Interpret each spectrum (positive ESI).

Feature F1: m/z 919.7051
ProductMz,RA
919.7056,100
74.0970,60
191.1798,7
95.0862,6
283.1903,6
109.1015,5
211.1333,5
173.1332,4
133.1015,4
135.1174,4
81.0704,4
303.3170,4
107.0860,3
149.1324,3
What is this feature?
Small ions: 173.1332 C13H17+, 109.1015 C8H13+, 74.0970 C4H12N+. Retention time: 10.7 min.

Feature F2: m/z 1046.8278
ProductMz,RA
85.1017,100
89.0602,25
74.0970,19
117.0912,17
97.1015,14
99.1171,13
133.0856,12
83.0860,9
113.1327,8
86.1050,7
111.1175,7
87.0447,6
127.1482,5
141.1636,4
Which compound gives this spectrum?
Small ions: 89.0602 C4H9O2+, 85.1017 C6H13+, 74.0970 C4H12N+. Possible markers: 89.0602 (polyethylene glycol unit). Retention time: 10.6 min.

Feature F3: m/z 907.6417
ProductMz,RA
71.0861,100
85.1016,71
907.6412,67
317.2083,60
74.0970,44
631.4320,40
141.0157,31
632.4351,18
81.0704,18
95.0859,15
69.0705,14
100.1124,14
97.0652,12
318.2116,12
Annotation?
Small ions: 85.1016 C6H13+, 74.0970 C4H12N+, 71.0861 C5H11+. Retention time: 10.9 min.

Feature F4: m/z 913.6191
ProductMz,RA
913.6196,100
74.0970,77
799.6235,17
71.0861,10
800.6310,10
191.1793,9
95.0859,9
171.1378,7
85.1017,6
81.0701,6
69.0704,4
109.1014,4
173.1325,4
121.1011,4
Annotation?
Small ions: 95.0859 C7H11+, 74.0970 C4H12N+, 71.0861 C5H11+. Retention time: 10.9 min.

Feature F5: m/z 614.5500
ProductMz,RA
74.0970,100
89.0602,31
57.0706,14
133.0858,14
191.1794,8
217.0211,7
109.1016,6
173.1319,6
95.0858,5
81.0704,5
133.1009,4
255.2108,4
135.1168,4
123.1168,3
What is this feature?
Best ion formula, uncertain: C40H72NO3+. Estimated probability 0.54. Retention time: 10.9 min.

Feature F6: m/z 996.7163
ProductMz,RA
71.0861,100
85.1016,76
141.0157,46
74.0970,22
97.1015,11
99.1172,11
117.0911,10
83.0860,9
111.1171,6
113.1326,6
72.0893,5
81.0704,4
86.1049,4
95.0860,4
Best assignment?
Small ions: 85.1016 C6H13+, 74.0970 C4H12N+, 71.0861 C5H11+. Retention time: 10.8 min.

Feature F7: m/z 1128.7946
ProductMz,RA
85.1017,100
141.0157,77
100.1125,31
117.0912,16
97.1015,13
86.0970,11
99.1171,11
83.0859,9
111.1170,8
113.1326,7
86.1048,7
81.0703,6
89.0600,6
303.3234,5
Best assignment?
Small ions: 117.0912 C6H13O2+, 100.1125 C6H14N+, 85.1017 C6H13+. Retention time: 10.5 min.

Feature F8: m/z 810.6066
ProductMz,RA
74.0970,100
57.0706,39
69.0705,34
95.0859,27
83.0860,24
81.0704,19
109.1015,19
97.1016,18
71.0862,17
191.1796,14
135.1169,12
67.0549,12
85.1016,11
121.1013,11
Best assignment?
Small ions: 95.0859 C7H11+, 74.0970 C4H12N+, 69.0705 C5H9+. Retention time: 10.5 min.

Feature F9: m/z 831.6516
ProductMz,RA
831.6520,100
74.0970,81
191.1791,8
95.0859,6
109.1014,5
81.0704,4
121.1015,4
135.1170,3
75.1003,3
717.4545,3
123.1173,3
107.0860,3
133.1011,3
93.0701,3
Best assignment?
Small ions: 109.1014 C8H13+, 95.0859 C7H11+, 74.0970 C4H12N+. Retention time: 10.8 min.

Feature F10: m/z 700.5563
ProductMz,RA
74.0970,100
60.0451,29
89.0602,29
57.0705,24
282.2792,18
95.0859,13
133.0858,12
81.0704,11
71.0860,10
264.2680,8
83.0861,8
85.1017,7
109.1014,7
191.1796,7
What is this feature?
Composition C36H78NO11+; not identified further. Class: Organooxygen compounds. A better scan would help confirm this. Estimated probability 0.95. Retention time: 10.6 min.

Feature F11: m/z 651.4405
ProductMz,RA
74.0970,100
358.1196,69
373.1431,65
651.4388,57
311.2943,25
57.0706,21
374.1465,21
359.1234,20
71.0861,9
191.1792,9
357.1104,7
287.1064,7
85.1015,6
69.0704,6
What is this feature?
Small ions: 85.1015 C6H13+, 74.0970 C4H12N+, 71.0861 C5H11+. Retention time: 10.7 min.

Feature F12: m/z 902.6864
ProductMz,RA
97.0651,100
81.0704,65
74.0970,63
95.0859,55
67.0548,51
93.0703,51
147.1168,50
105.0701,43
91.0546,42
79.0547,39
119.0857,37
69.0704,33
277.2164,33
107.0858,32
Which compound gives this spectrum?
Small ions: 97.0651 C6H9O+, 81.0704 C6H9+, 74.0970 C4H12N+. Retention time: 10.9 min.

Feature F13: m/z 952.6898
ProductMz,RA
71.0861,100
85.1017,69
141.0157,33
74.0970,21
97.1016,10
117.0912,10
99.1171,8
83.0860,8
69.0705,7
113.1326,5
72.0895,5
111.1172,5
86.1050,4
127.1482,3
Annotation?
Small ions: 85.1017 C6H13+, 74.0970 C4H12N+, 71.0861 C5H11+. Retention time: 10.9 min.

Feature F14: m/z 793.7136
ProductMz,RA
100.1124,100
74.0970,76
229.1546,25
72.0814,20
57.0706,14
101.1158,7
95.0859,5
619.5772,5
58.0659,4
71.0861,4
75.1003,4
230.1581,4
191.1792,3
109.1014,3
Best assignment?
Small ions: 100.1124 C6H14N+, 74.0970 C4H12N+, 72.0814 C4H10N+. Retention time: 10.9 min.

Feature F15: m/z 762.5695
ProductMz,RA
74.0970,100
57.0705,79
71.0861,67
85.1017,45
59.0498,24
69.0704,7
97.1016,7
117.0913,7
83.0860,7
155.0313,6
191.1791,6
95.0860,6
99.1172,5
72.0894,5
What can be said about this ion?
Small ions: 85.1017 C6H13+, 74.0970 C4H12N+, 71.0861 C5H11+. Retention time: 10.5 min.

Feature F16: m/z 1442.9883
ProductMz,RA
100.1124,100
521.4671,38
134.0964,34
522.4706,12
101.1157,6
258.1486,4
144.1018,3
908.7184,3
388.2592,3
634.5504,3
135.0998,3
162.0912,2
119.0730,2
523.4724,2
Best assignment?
Small ions: 134.0964 C9H12N+, 100.1124 C6H14N+. Retention time: 11.0 min.

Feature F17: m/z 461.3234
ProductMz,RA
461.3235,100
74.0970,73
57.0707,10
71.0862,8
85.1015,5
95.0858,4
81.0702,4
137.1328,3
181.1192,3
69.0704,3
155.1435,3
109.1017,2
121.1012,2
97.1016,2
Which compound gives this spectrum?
Small ions: 95.0858 C7H11+, 85.1015 C6H13+, 74.0970 C4H12N+. Retention time: 10.5 min.

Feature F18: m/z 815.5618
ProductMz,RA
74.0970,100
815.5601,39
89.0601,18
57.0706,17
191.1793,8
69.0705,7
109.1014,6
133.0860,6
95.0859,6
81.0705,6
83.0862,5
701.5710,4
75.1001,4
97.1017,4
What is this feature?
Small ions: 89.0601 C4H9O2+, 74.0970 C4H12N+, 69.0705 C5H9+. Possible markers: 89.0601 (polyethylene glycol unit). Retention time: 10.5 min.

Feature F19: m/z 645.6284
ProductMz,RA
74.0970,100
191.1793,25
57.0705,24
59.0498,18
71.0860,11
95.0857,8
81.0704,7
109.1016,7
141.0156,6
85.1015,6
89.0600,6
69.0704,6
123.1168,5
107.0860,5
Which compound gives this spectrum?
Small ions: 95.0857 C7H11+, 74.0970 C4H12N+, 71.0860 C5H11+. Formula candidates: C42H81N2O2+ (score 0.33, explains 75%). Retention time: 10.9 min.

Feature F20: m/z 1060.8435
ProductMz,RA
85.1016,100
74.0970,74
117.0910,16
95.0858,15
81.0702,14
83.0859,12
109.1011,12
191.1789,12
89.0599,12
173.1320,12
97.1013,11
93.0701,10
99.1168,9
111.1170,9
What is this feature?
Small ions: 117.0910 C6H13O2+, 85.1016 C6H13+, 74.0970 C4H12N+. Retention time: 11.0 min.

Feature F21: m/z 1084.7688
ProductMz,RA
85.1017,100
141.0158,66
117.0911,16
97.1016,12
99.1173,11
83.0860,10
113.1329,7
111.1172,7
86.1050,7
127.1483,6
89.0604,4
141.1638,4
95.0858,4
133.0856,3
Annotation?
Small ions: 117.0911 C6H13O2+, 97.1016 C7H13+, 85.1017 C6H13+. Retention time: 10.6 min.

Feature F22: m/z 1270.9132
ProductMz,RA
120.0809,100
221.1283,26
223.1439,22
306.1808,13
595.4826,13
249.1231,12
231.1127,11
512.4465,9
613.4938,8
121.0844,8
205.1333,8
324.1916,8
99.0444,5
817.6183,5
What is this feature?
Small ions: 120.0809 C8H10N+, 99.0444 C5H7O2+. Possible markers: 120.0809 (phenylalanine immonium). Retention time: 10.8 min.

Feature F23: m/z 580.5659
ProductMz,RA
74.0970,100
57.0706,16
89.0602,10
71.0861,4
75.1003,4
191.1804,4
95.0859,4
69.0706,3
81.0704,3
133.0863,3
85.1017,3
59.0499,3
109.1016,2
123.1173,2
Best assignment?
Best ion formula, uncertain: C37H74NO3+. Estimated probability 0.57. Retention time: 10.5 min.

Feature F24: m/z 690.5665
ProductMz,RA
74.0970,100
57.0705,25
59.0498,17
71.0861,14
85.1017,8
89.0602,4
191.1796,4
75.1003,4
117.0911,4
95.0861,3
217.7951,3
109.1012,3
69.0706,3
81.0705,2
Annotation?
Small ions: 85.1017 C6H13+, 74.0970 C4H12N+, 71.0861 C5H11+. Formula candidates: C42H76NO6+ (score 0.69, explains 66%). Retention time: 10.5 min.

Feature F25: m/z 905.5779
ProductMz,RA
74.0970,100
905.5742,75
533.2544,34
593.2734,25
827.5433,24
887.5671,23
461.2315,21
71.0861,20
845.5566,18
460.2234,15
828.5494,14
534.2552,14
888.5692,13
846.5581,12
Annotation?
Small ions: 74.0970 C4H12N+, 71.0861 C5H11+. Retention time: 10.8 min.

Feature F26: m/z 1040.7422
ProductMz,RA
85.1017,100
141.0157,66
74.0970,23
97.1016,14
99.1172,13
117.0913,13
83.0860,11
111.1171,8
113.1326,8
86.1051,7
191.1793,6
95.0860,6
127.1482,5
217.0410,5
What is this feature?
Small ions: 97.1016 C7H13+, 85.1017 C6H13+, 74.0970 C4H12N+. Retention time: 10.7 min.

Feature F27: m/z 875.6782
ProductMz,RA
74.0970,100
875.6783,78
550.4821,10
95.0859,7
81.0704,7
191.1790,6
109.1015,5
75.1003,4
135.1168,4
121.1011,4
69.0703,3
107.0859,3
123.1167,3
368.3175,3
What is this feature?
Small ions: 95.0859 C7H11+, 81.0704 C6H9+, 74.0970 C4H12N+. Retention time: 10.8 min.

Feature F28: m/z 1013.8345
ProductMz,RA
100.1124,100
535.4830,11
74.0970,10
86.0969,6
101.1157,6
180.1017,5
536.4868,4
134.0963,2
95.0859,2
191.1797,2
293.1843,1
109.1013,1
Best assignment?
Small ions: 100.1124 C6H14N+, 86.0969 C5H12N+, 74.0970 C4H12N+. Retention time: 10.7 min.

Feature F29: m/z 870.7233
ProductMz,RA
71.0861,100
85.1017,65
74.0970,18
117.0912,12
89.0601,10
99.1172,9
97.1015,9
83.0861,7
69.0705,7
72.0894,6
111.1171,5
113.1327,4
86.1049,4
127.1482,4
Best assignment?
Small ions: 85.1017 C6H13+, 74.0970 C4H12N+, 71.0861 C5H11+. Retention time: 10.8 min.

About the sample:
Source given for the study: environmental samples
Acquired on: Q Exactive HF
Preparation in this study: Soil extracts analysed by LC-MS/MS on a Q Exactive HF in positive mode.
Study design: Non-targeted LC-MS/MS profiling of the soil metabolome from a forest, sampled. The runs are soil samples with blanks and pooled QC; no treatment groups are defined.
Setting: forest
Method: positive mode LC-MS/MS, Q Exactive HF
Material: forest soil
Data set: Tuebingen Forest Soil Meta-Metabolome
Repository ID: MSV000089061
